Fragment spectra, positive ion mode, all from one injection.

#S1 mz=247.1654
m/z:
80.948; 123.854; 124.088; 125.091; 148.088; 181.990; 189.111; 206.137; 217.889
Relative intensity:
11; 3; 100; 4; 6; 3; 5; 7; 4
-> Tentative composition C12H19N6+. A better scan would help confirm this. (p = 0.90). Elutes at 410 s.
Fragment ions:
m/z 124.088 C6H10N3+
m/z 148.088 C8H10N3+

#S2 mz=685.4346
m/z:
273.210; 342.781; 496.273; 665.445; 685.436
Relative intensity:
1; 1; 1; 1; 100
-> Ion formula C42H63NaO4P+; adduct and structure open. Another ion of the same compound would help confirm this. Elutes at 376 s.

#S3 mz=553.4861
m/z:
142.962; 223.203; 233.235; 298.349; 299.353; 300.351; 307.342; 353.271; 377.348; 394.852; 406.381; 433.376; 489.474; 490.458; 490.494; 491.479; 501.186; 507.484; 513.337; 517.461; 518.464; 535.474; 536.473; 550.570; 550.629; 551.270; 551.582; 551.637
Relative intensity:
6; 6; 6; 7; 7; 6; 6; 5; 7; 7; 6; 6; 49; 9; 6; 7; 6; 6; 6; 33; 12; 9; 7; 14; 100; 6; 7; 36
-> Losses from the precursor: 2 H2O to 517.461, CH2O2 + H2O to 489.474. Elutes at 375 s.

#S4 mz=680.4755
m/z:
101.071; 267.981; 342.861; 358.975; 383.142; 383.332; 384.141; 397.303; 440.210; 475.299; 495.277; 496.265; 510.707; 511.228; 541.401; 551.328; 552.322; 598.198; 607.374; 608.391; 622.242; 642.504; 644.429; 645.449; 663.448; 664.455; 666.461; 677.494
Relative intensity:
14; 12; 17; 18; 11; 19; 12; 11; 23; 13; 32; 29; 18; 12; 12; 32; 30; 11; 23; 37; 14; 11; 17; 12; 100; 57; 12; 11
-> Tentative composition C42H67NO4P+. A better scan would help confirm this. (p = 0.75). Elutes at 375 s.
Fragment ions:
m/z 383.142 C22H24O4P+
m/z 383.332 C27H43O+
m/z 475.299 C28H44O4P+
m/z 496.265 C29H39NO4P+
m/z 551.328 C34H48O4P+
m/z 552.322 C33H47NO4P+
m/z 608.391 C37H55NO4P+
m/z 645.449 C42H62O3P+
m/z 663.448 C42H64O4P+
m/z 664.455 C41H63NO4P+

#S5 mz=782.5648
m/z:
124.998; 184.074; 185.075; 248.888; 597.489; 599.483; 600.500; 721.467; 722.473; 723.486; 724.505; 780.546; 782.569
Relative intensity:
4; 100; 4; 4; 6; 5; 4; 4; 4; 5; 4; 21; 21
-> Tentative composition C44H81NO8P+. Class: Glycerophospholipids. (p = 0.70). Elutes at 413 s.
Fragment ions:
m/z 124.998 C2H6O4P+
m/z 782.569 C44H81NO8P+ precursor

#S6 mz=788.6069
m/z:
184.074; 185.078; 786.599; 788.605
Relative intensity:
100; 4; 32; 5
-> Tentative composition C44H85NO8P+. The selected precursor is its M+2 isotope peak. (p = 0.81). Elutes at 386 s.

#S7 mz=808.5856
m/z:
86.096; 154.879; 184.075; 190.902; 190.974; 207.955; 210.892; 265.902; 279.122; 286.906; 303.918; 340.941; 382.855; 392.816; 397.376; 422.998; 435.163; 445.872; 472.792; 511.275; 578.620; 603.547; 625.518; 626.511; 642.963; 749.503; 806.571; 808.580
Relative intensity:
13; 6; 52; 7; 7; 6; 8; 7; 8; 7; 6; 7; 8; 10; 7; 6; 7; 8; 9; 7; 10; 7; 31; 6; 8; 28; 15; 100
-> Ion C46H83NO8P+, likely [M+H-H2O]+ of C46H84NO9P; structure open. Elutes at 420 s.

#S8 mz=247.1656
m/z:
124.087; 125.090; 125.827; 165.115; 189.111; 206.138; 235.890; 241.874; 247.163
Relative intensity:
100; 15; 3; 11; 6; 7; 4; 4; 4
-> Tentative composition C12H19N6+. A better scan would help confirm this. (p = 0.89). Elutes at 386 s.
Fragment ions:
m/z 124.087 C6H10N3+
m/z 165.115 C8H13N4+
m/z 189.111 C10H13N4+
m/z 206.138 C10H16N5+

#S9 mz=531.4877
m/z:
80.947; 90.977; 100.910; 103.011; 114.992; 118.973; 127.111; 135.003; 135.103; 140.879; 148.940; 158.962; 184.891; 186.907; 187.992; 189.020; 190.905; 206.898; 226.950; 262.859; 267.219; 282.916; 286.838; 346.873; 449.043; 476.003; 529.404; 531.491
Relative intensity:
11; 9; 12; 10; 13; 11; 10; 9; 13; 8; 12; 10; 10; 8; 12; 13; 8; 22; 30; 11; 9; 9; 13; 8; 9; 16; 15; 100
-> Ion formula C32H64N2NaO2+; adduct and structure open. Another ion of the same compound would help confirm this. Much of the strong signal is not assigned to this ion. Elutes at 424 s.

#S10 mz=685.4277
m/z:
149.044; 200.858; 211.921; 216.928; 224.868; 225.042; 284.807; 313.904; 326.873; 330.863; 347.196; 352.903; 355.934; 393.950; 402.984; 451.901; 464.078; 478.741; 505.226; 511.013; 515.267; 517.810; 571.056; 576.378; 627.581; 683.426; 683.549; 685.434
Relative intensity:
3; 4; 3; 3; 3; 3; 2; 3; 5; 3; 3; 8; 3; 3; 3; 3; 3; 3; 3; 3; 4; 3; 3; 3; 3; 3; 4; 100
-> Likely siloxane background ion. A better scan would help confirm this. (p = 0.68). Elutes at 429 s.

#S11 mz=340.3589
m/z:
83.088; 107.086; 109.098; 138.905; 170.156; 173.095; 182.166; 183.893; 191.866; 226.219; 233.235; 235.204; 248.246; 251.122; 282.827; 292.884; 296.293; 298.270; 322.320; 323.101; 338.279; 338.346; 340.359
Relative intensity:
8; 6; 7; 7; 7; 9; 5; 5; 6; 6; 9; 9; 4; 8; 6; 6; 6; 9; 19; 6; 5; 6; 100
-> Tentative composition C22H46NO+. A better scan would help confirm this. Elutes at 381 s.

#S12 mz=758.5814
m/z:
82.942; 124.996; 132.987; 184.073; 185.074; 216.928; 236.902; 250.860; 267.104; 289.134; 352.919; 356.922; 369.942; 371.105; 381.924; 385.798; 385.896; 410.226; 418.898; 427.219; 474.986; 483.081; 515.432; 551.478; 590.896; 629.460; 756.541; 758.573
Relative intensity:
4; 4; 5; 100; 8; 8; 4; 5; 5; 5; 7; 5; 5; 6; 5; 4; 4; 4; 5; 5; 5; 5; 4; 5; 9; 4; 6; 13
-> Tentatively the lipid SM 36:4;O3 (C41H77N2O7P, [M+NH4]+). (p = 0.58). Elutes at 429 s.

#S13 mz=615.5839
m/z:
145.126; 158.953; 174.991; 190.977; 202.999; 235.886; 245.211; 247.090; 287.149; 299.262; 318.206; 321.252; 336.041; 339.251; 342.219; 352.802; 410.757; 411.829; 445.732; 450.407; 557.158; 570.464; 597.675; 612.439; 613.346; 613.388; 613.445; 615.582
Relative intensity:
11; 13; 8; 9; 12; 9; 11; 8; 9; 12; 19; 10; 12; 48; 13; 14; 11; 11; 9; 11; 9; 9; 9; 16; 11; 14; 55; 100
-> Tentative composition C38H76N2NaO2+. Another ion of the same compound would help confirm this. Much of the strong signal is not assigned to this ion. Elutes at 371 s.

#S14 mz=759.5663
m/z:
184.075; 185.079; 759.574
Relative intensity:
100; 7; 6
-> Formula candidates: C41H80N2O8P+ (score 0.09, explains 58%). Elutes at 397 s.

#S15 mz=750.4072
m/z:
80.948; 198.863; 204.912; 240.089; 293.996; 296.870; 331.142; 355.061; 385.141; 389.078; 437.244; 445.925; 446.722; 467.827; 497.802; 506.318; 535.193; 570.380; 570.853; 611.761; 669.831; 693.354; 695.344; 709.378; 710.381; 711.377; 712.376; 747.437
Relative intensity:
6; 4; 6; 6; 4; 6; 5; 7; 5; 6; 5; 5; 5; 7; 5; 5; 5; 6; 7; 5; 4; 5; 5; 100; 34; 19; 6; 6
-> Formula candidates: C39H60NO13+ (score 0.18, explains 64%). Elutes at 432 s.

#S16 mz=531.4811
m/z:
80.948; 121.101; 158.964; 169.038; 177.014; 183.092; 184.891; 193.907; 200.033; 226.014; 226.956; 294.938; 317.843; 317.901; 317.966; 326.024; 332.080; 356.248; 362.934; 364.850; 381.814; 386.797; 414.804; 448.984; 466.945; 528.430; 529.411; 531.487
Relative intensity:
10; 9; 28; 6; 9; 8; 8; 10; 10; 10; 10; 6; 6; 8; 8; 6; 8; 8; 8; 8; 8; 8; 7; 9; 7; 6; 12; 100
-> Ion formula C32H64N2NaO2+; adduct and structure open. Another ion of the same compound would help confirm this. Elutes at 423 s.

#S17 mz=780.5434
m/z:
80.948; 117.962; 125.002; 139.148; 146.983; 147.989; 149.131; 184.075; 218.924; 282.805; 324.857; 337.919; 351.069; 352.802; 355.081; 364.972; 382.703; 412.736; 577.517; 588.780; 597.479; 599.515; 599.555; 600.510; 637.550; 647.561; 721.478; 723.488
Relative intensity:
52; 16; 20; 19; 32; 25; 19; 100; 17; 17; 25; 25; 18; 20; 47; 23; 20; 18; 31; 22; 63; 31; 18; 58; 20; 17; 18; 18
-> Tentative composition C42H80NNaO8P+. Another ion of the same compound would help confirm this. Elutes at 416 s.

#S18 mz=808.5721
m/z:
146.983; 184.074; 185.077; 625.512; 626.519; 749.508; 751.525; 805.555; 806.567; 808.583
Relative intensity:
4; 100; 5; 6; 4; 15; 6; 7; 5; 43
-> Ion C42H83NO11P+, likely [M+H]+ of C42H82NO11P; structure open. Class: Glycerophospholipids. (p = 0.75). Elutes at 374 s.
Fragment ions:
m/z 146.983 C4H4O4P+
Chance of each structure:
CCCCCCCCCCCCCCCC(=O)OCC(COP(=O)([O-])OCC[N+](C)(C)C)OC(=O)CCCCCCCC1OOC(CCCCCCCC)O1 as [M+H]+ 30%
CCCCCCCCCCCCCCCC(=O)OCC(COP(=O)(O)OCC[N+](C)(C)C)OC(=O)CCCCCCCC1OOOC1CCCCCCCC as [M]+ 29%
something else 41%

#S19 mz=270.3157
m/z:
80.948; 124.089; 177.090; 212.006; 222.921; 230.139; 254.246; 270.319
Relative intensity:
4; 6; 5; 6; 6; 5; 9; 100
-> Tentative composition C18H40N+. Elutes at 401 s.

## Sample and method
Sample origin: Homo sapiens
MS platform: maXis
Preparation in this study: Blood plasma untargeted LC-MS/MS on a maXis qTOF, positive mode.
Run details: method: LC-MS/MS positive mode maXis; material: blood plasma; treatment: probe drugs (omeprazole, dextromethorphan, caffeine, midazolam); time: 240 min after dosing; clinical group: after antibiotics
Project: INN - Drug Metabolism Blood
Accession: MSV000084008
